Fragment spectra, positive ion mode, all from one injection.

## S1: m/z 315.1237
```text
105.033[0.253] [C7H5O+ benzoyl]
106.037[0.036]
149.061[1.000] [C9H9O2+ (C9H10O3 lost)]
150.064[0.112]
```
Likely Diethylene glycol dibenzoate, O=C(OCCOCCOC(=O)c1ccccc1)c1ccccc1 (C18H18O5, [M+H]+). This scan alone may not settle the call. Estimated probability 0.87. RT 135 s.
Structure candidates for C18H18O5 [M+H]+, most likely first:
  87% Diethylene glycol dibenzoate, O=C(OCCOCCOC(=O)c1ccccc1)c1ccccc1
  13% none of these

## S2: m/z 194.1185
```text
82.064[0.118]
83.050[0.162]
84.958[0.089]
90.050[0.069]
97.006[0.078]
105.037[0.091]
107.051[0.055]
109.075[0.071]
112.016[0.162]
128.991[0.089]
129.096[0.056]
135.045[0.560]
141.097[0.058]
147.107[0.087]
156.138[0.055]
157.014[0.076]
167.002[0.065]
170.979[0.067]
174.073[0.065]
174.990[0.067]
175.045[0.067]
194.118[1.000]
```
Ion C11H16NO2+, likely [M+H]+ of C11H15NO2; structure open. RT 145 s.

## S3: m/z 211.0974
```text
75.046[0.035]
77.038[0.031]
84.957[0.103]
95.048[0.070]
105.033[0.569] [C7H5O+ benzoyl]
114.068[0.033]
114.089[0.035]
116.966[0.039]
117.007[0.033]
126.999[0.040]
128.990[0.038]
143.994[0.039]
145.015[0.034]
149.061[1.000] [C9H9O2+ (C2H6O2 lost)]
150.044[0.058]
150.063[0.054]
164.989[0.059]
165.009[0.067]
182.043[0.032]
185.020[0.055]
195.115[0.033]
211.095[0.040] [C11H15O4+ (precursor)]
```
Likely 2-(2-Hydroxyethoxy)ethyl benzoate, O=C(OCCOCCO)c1ccccc1 (C11H14O4, [M+H]+). Class: Benzene and substituted derivatives. This scan alone may not settle the call. Estimated probability 0.77. RT 138 s.
Structure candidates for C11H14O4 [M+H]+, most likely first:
  77% 2-(2-Hydroxyethoxy)ethyl benzoate, O=C(OCCOCCO)c1ccccc1
  23% none of these

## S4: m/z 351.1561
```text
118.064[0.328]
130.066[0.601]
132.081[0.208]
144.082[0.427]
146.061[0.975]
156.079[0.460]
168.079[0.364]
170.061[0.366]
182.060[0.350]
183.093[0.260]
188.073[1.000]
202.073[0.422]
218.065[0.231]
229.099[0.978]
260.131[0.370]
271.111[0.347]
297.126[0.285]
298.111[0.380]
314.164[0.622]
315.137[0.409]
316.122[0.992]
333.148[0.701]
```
Low-mass fragments fit 144.082 C10H10N+, 132.081 C9H10N+, 130.066 C9H8N+. Formula: undetermined. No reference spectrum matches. RT 158 s.

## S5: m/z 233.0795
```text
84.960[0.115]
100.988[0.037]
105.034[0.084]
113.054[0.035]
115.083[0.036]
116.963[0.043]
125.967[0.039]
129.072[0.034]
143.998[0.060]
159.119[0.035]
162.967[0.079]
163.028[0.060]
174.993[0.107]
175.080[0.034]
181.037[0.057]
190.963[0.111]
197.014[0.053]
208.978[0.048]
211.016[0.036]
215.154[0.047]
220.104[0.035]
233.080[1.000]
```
Ion formula C11H14NaO4+; adduct and structure open. This ion alone may not settle the call. RT 138 s.

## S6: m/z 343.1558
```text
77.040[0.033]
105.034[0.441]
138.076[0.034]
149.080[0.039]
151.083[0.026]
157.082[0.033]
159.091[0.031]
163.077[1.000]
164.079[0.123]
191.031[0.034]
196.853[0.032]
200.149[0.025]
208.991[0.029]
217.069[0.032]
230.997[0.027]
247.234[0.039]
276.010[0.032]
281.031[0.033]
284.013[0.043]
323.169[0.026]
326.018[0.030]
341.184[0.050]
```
Ion formula C20H23O5+; adduct and structure open. This scan alone may not settle the call. Much of the strong signal is not assigned to this ion. RT 131 s.

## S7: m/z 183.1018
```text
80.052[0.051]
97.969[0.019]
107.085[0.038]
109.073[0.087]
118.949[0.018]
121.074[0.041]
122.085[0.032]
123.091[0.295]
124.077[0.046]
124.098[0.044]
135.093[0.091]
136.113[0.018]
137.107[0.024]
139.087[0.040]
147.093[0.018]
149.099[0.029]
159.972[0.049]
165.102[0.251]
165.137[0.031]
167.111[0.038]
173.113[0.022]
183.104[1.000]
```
Low-mass fragments fit 139.087 C7H11N2O+, 137.107 C8H13N2+, 124.077 C7H10NO+, 123.091 C7H11N2+. Formula: undetermined. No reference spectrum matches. RT 155 s.

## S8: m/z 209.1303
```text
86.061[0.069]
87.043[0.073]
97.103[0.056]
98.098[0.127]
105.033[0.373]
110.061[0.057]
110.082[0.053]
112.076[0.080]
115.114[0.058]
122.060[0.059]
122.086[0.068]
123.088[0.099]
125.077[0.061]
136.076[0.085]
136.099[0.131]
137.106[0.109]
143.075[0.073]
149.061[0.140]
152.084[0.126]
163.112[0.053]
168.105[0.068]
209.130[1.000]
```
Low-mass fragments fit 163.112 C11H15O+, 136.076 C8H10NO+, 112.076 C6H10NO+, 110.061 C6H8NO+, 86.061 C4H8NO+. Formula: undetermined. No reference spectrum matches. RT 156 s.

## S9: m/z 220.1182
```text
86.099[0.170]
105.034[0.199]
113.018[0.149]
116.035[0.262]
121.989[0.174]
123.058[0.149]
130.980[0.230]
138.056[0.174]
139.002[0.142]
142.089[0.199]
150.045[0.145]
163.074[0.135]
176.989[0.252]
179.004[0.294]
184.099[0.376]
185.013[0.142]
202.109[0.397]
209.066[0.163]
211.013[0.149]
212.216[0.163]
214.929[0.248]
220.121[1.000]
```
Formula: undetermined. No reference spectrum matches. RT 141 s.

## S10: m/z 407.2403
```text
86.097[0.283] [C5H12N+]
114.054[0.120] [C5H8NO2+]
116.072[0.100] [C5H10NO2+]
136.072[0.094]
164.109[0.243]
196.134[0.113] [C11H18NO2+]
210.110[0.167]
212.128[0.201]
218.106[0.134] [C12H14N2O2+•]
230.137[0.263]
236.113[0.253] [C9H18NO6+ (C9H17NO2 lost)]
245.183[0.271]
257.188[0.225]
278.163[0.134] [C15H22N2O3+•]
323.196[1.000] [C17H27N2O4+ (CH8O4 lost)]
324.200[0.107]
353.208[0.171] [C18H29N2O5+ (3 H2O lost)]
371.220[0.492] [C18H31N2O6+ (2 H2O lost)]
372.221[0.151]
389.231[0.261] [C18H33N2O7+ (H2O lost)]
405.214[0.110]
407.239[0.288] [C18H35N2O8+ (precursor)]
```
Best ion formula, uncertain: C18H35N2O8+. Estimated probability 0.81. RT 162 s.

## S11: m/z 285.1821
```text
82.067[0.048]
87.046[0.051]
109.075[0.056]
110.083[0.070]
111.094[0.052]
116.072[0.082] [C5H10NO2+ (C9H15NO2 lost)]
124.101[0.058]
125.103[0.048]
136.114[0.044]
142.124[0.277] [C8H16NO+ (C6H9NO3 lost)]
153.103[0.237] [C8H13N2O+ (C6H12O3 lost)]
177.136[0.099]
181.137[0.067]
219.151[0.056]
221.167[0.070]
237.160[0.075] [C13H21N2O2+ (CH4O2 lost)]
249.162[0.331] [C14H21N2O2+ (2 H2O lost)]
250.161[0.053]
266.151[0.052]
267.171[0.292] [C14H23N2O3+ (H2O lost)]
283.168[0.208]
285.181[1.000] [C14H25N2O4+ (precursor)]
```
Best ion formula, uncertain: C14H25N2O4+. Estimated probability 0.69. RT 158 s.
Structure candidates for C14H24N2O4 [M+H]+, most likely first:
  31% CC(C)(C)CCc1cn2c(n1)C(O)C(O)C(O)C2CO
  4% OCCN(CCO)c1ccccc1N(CCO)CCO
  4% CC(C)(C)CCc1nc2n(c1CO)CC(O)C(O)C2O
  3% CC(C)CC(CNC(=O)C1CC(=O)N(C)C1)CC(=O)O
  58% none of these

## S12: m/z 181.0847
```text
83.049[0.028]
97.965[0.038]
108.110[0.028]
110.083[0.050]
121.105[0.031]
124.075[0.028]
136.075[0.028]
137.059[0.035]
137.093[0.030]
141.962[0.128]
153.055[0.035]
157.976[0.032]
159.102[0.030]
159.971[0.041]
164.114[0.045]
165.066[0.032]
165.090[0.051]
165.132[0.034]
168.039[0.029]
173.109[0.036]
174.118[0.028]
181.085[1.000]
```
Best ion formula, uncertain: C8H14NaO3+. This ion alone may not settle the call. RT 156 s.

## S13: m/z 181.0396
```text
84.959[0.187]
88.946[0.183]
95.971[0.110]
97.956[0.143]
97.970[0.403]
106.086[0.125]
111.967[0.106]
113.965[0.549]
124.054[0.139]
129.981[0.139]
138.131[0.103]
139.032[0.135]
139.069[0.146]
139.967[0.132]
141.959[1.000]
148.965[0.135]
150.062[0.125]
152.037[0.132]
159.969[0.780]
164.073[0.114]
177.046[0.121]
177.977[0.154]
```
Reads as inorganic or metal-containing ion. Estimated probability 0.80. RT 136 s.

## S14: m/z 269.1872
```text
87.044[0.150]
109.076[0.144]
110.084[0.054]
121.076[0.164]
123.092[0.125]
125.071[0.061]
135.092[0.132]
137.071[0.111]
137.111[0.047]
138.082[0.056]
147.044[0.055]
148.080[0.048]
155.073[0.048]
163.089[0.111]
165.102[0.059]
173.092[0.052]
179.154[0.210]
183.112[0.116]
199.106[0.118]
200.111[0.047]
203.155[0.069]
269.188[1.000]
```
Low-mass fragments fit 173.092 C7H13N2O3+, 135.092 C8H11N2+, 125.071 C6H9N2O+, 123.092 C7H11N2+, 121.076 C7H9N2+, 87.044 C4H7O2+. Candidate ion formulas, none certain: C14H25N2O3+, score 0.27. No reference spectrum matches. RT 148 s.

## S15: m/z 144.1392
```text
83.048[0.011]
83.085[0.023]
84.085[0.011]
85.064[0.046] [C5H9O+ (C3H9N lost)]
86.097[0.009] [C5H12N+ (C3H6O lost)]
97.069[0.007]
97.103[0.008]
99.048[0.009]
99.077[0.009]
102.092[0.009] [C5H12NO+ (C3H6 lost)]
107.085[0.043]
108.089[0.008]
109.101[0.061] [C8H13+ (H2O + NH3 lost)]
113.962[0.008]
125.060[0.008]
125.097[0.130]
126.097[0.009]
126.128[0.179] [C8H16N+ (H2O lost)]
127.110[0.013]
127.132[0.012]
130.094[0.008]
144.139[1.000] [C8H18NO+ (precursor)]
```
Ion C8H18NO+, likely [M+H]+ of C8H17NO; structure open. Estimated probability 0.84. RT 157 s.
Structure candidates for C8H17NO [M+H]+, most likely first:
  10% Pseudoconhydrine, CCCC1CCC(O)CN1
  90% none of these

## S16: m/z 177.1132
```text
79.054[0.034]
81.070[0.088] [C6H9+ (C2H8O4 lost)]
95.085[0.058] [C7H11+ (CH6O4 lost)]
97.065[0.572] [C6H9O+ (C2H8O3 lost)]
98.066[0.040]
123.017[0.024]
123.086[0.106]
124.087[0.035]
135.091[0.028]
138.030[0.032]
141.092[1.000] [C8H13O2+ (2 H2O lost)]
142.095[0.086]
143.036[0.021]
159.109[0.065]
```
Ion C8H17O4+, likely [M+H]+ of C8H16O4; structure open. This scan alone may not settle the call. Estimated probability 0.91. RT 150 s.
Structure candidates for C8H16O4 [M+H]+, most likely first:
  16% CC(O)C1(O)CCC(O)OC1C (in silico)
  3% 2,3-Dihydropyrenophorolic acid, CC(O)CCC(O)CCC(=O)O
  81% none of these

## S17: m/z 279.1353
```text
87.044[0.062] [C4H7O2+ (C10H12N2O2 lost)]
91.055[0.191] [C7H7+ (C7H12N2O4 lost)]
95.084[0.049]
115.076[0.062] [C6H11O2+ (C8H8N2O2 lost)]
116.071[0.914] [C5H10NO2+ (C9H9NO2 lost)]
117.073[0.048]
119.050[0.198] [C8H7O+ (C6H12N2O3 lost)]
122.066[0.051]
123.080[0.048] [C8H11O+ (C6H8N2O3 lost)]
136.076[1.000] [C8H10NO+ (C6H9NO3 lost)]
137.080[0.085]
145.077[0.066] [C9H9N2+ (C5H10O4 lost)]
214.143[0.234]
232.152[0.090]
242.141[0.390]
243.149[0.081]
244.115[0.058]
245.120[0.042]
260.150[0.516]
261.147[0.064]
262.133[0.097]
279.135[0.235] [C14H19N2O4+ (precursor)]
```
[M+H]+ of C14H18N2O4; a weak lead is tyrosyl-proline, NC(Cc1ccc(O)cc1)C(=O)N1CCCC1C(=O)O or something close to it. Class: Carboxylic acids and derivatives. Estimated probability 0.56. RT 148 s.
Structure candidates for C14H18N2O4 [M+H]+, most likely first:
  56% tyrosyl-proline, NC(Cc1ccc(O)cc1)C(=O)N1CCCC1C(=O)O
  44% none of these

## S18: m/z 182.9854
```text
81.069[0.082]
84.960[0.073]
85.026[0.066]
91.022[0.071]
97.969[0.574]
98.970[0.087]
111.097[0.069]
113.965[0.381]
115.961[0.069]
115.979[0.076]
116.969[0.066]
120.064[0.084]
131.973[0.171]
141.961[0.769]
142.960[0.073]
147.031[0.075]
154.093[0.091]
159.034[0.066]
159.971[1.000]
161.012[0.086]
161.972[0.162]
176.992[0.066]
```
Reads as inorganic or metal-containing ion. Estimated probability 0.65. RT 141 s.

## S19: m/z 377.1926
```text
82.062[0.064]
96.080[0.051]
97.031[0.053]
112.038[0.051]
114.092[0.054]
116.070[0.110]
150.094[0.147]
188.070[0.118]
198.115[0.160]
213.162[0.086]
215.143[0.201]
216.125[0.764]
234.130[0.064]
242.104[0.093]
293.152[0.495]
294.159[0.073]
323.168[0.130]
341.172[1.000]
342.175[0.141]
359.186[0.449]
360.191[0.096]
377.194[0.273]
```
Ion C16H29N2O8+, likely [M+H]+ of C16H28N2O8; structure open. RT 147 s.

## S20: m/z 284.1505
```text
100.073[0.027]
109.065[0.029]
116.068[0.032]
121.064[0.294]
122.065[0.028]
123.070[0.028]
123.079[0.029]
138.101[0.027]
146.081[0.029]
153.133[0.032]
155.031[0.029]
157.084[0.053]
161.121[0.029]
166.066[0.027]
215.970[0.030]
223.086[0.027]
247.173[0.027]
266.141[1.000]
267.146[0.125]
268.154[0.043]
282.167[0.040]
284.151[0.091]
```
Best ion formula, uncertain: C14H22NO5+. This scan alone may not settle the call. RT 143 s.

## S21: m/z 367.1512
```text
118.065[0.257] [C8H8N+]
130.066[0.331] [C9H8N+]
132.081[0.174] [C9H10N+]
144.082[0.427] [C10H10N+]
146.061[0.714] [C9H8NO+]
156.081[0.282] [C11H10N+]
168.083[0.122]
170.062[0.120]
183.091[0.101] [C12H11N2+ (C5H12O7 lost)]
188.072[0.635] [C11H10NO2+ (C6H13NO5 lost)]
202.088[0.103]
218.069[0.157] [C11H10N2O3+•]
229.099[0.663]
258.115[0.188]
276.125[0.184] [C15H18NO4+ (C2H5NO3 lost)]
303.134[0.105] [C16H19N2O4+ (CH2O2 + H2O lost)]
331.131[0.204] [C17H19N2O5+ (2 H2O lost)]
332.115[0.453] [C17H18NO6+ (H2O + NH3 lost)]
333.117[0.099]
349.141[1.000] [C17H21N2O6+ (H2O lost)]
350.146[0.114]
365.136[0.137]
```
[M+H]+ of C17H22N2O7; probably 1-beta-D-Glucopyranosyl-L-tryptophan, NC(Cc1cn(C2OC(CO)C(O)C(O)C2O)c2ccccc12)C(=O)O or a near isomer. Estimated probability 0.83. RT 150 s.
Structure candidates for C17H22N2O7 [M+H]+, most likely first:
  30% Tryptophan 2-C-mannoside, NC(Cc1c(C2OC(CO)C(O)C(O)C2O)[nH]c2ccccc12)C(=O)O
  22% 1-beta-D-Glucopyranosyl-L-tryptophan, NC(Cc1cn(C2OC(CO)C(O)C(O)C2O)c2ccccc12)C(=O)O
  3% O=C(O)C1Cc2c([nH]c3ccccc23)C(C(O)C(O)C(O)C(O)CO)N1
  45% none of these

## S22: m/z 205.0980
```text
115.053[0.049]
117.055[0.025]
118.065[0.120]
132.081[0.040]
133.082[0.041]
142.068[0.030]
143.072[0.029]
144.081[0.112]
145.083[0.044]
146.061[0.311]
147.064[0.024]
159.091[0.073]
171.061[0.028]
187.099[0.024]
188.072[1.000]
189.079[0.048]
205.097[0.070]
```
Ion formula C11H13N2O2+; adduct and structure open. This scan alone may not settle the call. RT 145 s.

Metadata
Source: Homo sapiens
Instrument: maXis
Sample metadata: clinical group: rotavirus vaccine non-responder; material: stool; extract: ethanol extraction; recent antibiotic use: Never
Study: CMI - UVA Fecal Metabolomics 10.11.2018
Keywords: CMI, GNPS, Fecal, Metabolomics
Accession: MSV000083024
